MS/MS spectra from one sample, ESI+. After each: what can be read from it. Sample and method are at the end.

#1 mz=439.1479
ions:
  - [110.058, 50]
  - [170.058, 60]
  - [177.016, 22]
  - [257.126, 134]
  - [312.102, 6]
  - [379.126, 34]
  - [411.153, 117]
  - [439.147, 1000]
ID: Mass differences fit CO to 411.153, C2H4O2 to 379.126. Candidate ion formulas, none certain: C21H24N2NaO7+, score 0.24. RT = 1.5 min

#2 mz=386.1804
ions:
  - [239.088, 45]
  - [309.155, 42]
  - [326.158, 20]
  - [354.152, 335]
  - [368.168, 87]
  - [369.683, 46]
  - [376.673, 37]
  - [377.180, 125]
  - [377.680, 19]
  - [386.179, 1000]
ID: Best ion formula, uncertain: C21H25N2O5+. What was isolated is the M+1 isotope of that ion. RT = 1.5 min

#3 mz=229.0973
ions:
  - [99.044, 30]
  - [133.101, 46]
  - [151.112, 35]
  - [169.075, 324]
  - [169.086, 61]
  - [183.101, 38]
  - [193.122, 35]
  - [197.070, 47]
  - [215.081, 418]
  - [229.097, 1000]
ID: Best ion formula, uncertain: C13H13N2O2+. Confidence 0.53. RT = 1.5 min.
Structure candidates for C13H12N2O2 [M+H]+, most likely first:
- methyl 4,9-dihydro-3H-pyrido[3,4-b]indole-1-carboxylate, COC(=O)C1=NCCc2c1[nH]c1ccccc21 16%
- not listed 84%
Assigned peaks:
- 99.044 = C5H7O2+
- 133.101 = C10H13+ loss of C3N2O2
- 197.070 = C12H9N2O+ loss of CH4O
- 215.081 = C12H11N2O2+ loss of CH2
- 229.097 = precursor

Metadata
Species: Tabernaemontana bovina
Mass spectrometer: Q Exactive
Preparation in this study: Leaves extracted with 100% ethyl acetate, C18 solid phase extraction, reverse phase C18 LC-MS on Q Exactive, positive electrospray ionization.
Material: leaves
Method: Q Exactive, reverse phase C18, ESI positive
Extract: ethyl acetate (100%)
Dataset: sdiv ecometabolomics toydataset
MassIVE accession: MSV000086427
